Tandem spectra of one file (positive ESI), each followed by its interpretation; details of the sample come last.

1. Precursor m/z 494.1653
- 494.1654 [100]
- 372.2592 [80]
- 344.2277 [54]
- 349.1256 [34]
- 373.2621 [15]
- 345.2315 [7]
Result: Tentative composition C23H28NO11+. A better scan would help confirm this. Much of the strong signal is not assigned to this ion.

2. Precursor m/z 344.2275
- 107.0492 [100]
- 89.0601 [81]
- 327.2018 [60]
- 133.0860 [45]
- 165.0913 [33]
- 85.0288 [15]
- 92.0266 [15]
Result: Tentatively heptaethylene glycol, OCCOCCOCCOCCOCCOCCOCCO (C14H30O8, [M+NH4]+).
Peak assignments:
- 85.0288 = C4H5O2+
- 89.0601 = C4H9O2+
- 92.0266 = C6H4O+•
- 107.0492 = C7H7O+
- 133.0860 = C6H13O3+
- 165.0913 = C10H13O2+
- 327.2018 = C14H31O8+ (loss of NH3)
Structure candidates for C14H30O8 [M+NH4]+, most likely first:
- 62% heptaethylene glycol, OCCOCCOCCOCCOCCOCCOCCO
- 38% something else

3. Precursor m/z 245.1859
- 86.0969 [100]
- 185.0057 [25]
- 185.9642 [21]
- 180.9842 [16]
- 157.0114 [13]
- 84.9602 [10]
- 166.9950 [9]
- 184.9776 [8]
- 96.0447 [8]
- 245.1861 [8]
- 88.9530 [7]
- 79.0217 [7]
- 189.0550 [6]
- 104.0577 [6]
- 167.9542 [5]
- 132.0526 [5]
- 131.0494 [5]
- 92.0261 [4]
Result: Tentatively Leucylleucine, CC(C)CC(N)C(=O)NC(CC(C)C)C(=O)O or a related isomer (C12H24N2O3, [M+H]+). Class: Carboxylic acids and derivatives. A better scan would help confirm this.
Peak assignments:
- 86.0969 = C5H12N+
- 96.0447 = C5H6NO+
- 131.0494 = C9H7O+
- 245.1861 = C12H25N2O3+ precursor
Structure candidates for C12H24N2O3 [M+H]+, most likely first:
- 24% Leucylleucine, CC(C)CC(N)C(=O)NC(CC(C)C)C(=O)O
- 7% H-Leu-Ile-OH, CCC(C)C(NC(=O)C(N)CC(C)C)C(=O)O
- 3% H-Ile-Leu-OH, CCC(C)C(N)C(=O)NC(CC(C)C)C(=O)O
- 66% something else

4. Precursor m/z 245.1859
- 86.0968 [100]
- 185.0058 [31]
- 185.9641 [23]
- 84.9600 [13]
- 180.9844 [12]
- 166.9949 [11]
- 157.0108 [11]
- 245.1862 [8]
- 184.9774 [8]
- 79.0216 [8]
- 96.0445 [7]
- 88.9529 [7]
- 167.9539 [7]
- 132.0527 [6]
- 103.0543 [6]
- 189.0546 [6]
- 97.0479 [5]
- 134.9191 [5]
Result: Tentatively Leucylleucine, CC(C)CC(N)C(=O)NC(CC(C)C)C(=O)O or a related isomer (C12H24N2O3, [M+H]+).

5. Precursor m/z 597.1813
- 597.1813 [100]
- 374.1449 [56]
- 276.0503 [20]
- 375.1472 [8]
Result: Composition C27H33O15+; not identified further. A better scan would help confirm this.

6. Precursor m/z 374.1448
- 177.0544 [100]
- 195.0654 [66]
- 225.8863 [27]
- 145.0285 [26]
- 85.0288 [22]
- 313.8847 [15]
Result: Tentatively COc1cc(C=CC(=O)O)ccc1OC1OC(CO)C(O)C(O)C1O or a related isomer (C16H20O9, [M+NH4]+). Class: Organooxygen compounds.
Peak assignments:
- 85.0288 = C4H5O2+
- 145.0285 = C9H5O2+
- 177.0544 = C10H9O3+
- 195.0654 = C10H11O4+
Structure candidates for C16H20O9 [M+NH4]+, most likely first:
- 59% COc1cc(C=CC(=O)O)ccc1OC1OC(CO)C(O)C(O)C1O
- 12% Feruloyl Hexoside, COc1cc(C=CC(=O)OC2OC(CO)C(O)C(O)C2O)ccc1O
- 29% something else

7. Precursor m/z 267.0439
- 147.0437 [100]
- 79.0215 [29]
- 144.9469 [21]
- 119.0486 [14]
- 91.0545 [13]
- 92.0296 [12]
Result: By mass alone: 91.0545 C7H7+. Tentative formulas, best first: C11H11N2O4S+ 0.12.

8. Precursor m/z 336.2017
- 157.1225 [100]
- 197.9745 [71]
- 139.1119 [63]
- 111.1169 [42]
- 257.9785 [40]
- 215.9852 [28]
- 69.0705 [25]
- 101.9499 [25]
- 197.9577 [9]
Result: Ion C15H30NO7+, likely [M+NH4]+ of C15H26O7; structure open.
Peak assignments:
- 69.0705 = C5H9+
- 111.1169 = C8H15+
- 139.1119 = C9H15O+
- 157.1225 = C9H17O2+
